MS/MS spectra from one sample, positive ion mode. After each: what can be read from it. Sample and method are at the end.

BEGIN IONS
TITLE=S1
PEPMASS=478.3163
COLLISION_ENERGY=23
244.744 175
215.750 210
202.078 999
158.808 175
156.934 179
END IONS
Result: Tentative formulas, best first: C27H44NO6+ (37% of fragment height). RT = 675 s

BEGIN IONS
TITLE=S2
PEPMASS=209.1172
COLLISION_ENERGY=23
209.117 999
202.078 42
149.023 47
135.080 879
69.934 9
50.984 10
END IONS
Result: C12H17O3+; most likely C12H16O3 as [M+H]+. No structure assigned. (p = 0.80). RT = 675 s

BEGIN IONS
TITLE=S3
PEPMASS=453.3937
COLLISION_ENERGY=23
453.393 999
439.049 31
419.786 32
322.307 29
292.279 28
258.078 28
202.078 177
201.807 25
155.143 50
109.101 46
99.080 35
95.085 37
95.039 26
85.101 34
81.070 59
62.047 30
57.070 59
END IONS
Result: Fragment formulas: 155.143 C10H19O+, 109.101 C8H13+, 99.080 C6H11O+, 95.085 C7H11+, 81.070 C6H9+, 57.070 C4H9+. Tentative composition C28H53O4+. Possibly formed in the source. The spectrum may be mixed. RT = 675 s

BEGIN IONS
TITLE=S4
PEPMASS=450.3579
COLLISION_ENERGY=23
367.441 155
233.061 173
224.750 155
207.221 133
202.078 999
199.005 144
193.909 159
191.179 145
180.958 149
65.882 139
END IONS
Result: Tentative composition C27H48NO4+. RT = 676 s

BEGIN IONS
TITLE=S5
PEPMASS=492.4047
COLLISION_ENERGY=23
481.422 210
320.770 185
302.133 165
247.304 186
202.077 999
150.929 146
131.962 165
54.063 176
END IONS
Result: Tentative composition C30H54NO4+. This scan alone may not settle the call. Some main peaks are unassigned, so the spectrum may be mixed. RT = 677 s

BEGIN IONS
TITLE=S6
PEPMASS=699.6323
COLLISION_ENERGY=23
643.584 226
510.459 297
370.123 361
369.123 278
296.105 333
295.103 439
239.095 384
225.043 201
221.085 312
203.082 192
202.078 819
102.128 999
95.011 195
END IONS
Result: Tentative composition C42H84NO6+. What was isolated is the M+1 isotope of that ion. RT = 678 s

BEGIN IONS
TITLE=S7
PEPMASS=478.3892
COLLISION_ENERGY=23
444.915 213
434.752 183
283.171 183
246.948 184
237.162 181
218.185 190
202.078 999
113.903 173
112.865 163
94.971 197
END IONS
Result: Tentative composition C29H52NO4+. Some main peaks are unassigned, so the spectrum may be mixed. The spectrum may be mixed. RT = 679 s

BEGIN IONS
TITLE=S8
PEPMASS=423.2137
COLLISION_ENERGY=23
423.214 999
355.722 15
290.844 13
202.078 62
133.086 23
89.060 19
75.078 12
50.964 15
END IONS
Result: Tentative formulas, best first: C24H32NaO5+ (53% of fragment height). RT = 679 s

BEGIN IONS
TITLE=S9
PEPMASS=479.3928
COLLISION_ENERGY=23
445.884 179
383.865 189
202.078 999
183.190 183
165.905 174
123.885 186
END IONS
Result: Tentative composition C29H52NO4+. What was isolated is the M+1 isotope of that ion. The spectrum may be mixed. RT = 681 s

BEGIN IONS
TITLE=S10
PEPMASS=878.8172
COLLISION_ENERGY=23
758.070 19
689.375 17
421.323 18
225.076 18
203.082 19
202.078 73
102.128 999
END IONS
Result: Tentative composition C55H108NO6+. (p = 0.74). RT = 682 s

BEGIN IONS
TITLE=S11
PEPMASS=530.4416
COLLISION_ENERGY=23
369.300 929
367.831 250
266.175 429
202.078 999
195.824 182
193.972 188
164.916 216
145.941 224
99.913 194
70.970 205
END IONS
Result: Main product ions: 369.300 C22H41O4+, 266.175 C15H24NO3+. Tentative composition C30H60NO6+. RT = 683 s

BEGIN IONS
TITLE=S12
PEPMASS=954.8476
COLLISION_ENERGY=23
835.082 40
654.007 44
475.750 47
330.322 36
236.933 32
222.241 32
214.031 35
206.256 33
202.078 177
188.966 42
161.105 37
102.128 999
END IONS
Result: Tentative composition C61H112NO6+. (p = 0.53). RT = 684 s

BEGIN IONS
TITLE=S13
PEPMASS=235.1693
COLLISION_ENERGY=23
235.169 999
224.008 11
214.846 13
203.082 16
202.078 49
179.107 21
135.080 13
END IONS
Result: Peaks explained: 179.107 C11H15O2+, 135.080 C9H11O+. Tentative composition C15H23O2+. RT = 684 s

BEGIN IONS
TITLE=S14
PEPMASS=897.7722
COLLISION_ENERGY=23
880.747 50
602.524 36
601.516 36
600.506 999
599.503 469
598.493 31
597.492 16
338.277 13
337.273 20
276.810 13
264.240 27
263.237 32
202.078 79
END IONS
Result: The ion is C57H102NO6+. What was isolated is the M+1 isotope of that ion. RT = 685 s

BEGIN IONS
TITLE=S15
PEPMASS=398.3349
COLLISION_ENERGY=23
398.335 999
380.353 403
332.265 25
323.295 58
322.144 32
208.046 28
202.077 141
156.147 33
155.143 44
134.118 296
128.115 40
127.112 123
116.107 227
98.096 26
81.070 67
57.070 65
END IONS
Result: The ion is C24H45O4+. What was isolated is the M+1 isotope of that ion. RT = 685 s

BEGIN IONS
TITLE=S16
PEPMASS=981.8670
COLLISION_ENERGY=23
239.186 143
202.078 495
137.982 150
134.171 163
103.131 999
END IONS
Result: Tentative composition C63H114NO6+. What was isolated is the M+1 isotope of that ion. RT = 686 s

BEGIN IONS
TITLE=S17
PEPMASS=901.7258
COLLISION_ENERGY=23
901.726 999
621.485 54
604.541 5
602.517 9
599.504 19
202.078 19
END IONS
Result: Main product ions: 621.485 C39H66NaO4+, 599.504 C39H67O4+. Tentative composition C57H98NaO6+. RT = 686 s

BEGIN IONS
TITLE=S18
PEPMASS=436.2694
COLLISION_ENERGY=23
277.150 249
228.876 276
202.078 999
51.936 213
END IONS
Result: Tentative composition C24H38NO6+. (p = 0.60). RT = 687 s

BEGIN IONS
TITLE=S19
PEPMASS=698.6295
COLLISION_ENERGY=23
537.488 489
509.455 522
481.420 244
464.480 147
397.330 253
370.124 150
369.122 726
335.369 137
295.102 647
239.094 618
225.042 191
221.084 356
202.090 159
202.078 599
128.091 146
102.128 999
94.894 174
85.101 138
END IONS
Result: Main product ions: 537.488 C34H65O4+, 509.455 C32H61O4+, 397.330 C24H45O4+, 85.101 C6H13+. The ion is C42H84NO6+. RT = 688 s

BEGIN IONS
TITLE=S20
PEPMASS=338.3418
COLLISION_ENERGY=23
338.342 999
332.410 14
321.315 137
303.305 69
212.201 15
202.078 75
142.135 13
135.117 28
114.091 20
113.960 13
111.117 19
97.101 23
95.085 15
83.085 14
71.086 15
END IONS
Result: Peaks explained: 321.315 C22H41O+, 135.117 C10H15+, 114.091 C6H12NO+, 97.101 C7H13+. A weak lead: FA 22:1 amide, C22H43NO, [M+H]+. (p = 0.53). RT = 688 s

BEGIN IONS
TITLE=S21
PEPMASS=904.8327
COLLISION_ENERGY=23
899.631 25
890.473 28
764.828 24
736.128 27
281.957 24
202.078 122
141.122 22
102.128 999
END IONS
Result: Tentative composition C57H110NO6+. Class: Glycerolipids. (p = 0.87). RT = 688 s

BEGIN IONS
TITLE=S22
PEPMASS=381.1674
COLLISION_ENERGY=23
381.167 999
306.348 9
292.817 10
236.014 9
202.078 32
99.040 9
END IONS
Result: Tentative composition C21H26NaO5+. Another ion of the same compound would help confirm this. RT = 688 s

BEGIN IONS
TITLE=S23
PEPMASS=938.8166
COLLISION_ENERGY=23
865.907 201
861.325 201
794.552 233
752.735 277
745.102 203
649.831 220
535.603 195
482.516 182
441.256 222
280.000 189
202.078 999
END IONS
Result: Tentative composition C60H108NO6+. RT = 689 s

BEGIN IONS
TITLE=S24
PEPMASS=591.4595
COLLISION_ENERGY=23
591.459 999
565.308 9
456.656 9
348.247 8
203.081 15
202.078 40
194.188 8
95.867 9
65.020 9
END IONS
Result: Tentative composition C34H64NaO6+. This scan alone may not settle the call. RT = 689 s

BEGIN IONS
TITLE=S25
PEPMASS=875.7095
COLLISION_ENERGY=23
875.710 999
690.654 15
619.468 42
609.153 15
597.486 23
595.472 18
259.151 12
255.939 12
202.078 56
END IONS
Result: Tentative composition C55H96NaO6+. RT = 689 s

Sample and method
Organism or sample type: Homo sapiens
MS platform: Thermo Orbitrap Exploris 240
Sample: treatment: HCMV infection (TB40/E-GFP); material: cultured fibroblast cells; time: 48 hours post infection; strain: HFF-hTERT fibroblasts; sample source: Primary human fibroblast cells (HFF); chromatography: Reversed phase; Phenomenex Kinetex C18 (100 x 2.1mm,2.6um)
Study: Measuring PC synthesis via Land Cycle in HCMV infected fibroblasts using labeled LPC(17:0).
